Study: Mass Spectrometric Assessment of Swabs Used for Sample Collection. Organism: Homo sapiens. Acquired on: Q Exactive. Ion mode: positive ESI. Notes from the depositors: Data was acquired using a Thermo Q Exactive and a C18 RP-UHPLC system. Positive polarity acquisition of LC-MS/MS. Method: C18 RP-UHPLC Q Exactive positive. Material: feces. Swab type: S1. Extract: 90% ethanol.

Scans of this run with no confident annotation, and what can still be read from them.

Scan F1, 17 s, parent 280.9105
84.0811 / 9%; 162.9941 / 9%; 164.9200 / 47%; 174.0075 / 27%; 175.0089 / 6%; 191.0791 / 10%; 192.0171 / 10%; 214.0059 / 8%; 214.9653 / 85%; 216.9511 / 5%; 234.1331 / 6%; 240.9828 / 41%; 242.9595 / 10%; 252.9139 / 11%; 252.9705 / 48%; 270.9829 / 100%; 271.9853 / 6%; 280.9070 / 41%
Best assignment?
Reads as inorganic or metal-containing ion.

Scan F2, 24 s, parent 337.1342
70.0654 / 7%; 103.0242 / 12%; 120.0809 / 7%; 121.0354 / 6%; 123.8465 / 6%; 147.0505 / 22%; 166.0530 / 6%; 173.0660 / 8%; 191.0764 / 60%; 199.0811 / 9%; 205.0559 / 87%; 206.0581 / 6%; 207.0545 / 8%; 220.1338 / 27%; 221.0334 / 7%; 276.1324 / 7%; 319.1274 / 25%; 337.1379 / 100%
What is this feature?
Losses from the precursor: C6H10O4 to 191.0764. Small ions: 120.0809 C8H10N+, 70.0654 C4H8N+. No confident formula. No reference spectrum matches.

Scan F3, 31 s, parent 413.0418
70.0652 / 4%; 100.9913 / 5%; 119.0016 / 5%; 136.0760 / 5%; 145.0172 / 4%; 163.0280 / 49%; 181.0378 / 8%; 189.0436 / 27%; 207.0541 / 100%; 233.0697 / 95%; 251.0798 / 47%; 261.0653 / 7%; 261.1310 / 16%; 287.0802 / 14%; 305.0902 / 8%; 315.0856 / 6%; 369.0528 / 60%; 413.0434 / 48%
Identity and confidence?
Losses from the precursor: CO2 to 369.0528. Small ions: 136.0760 C8H10NO+. No confident formula. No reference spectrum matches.
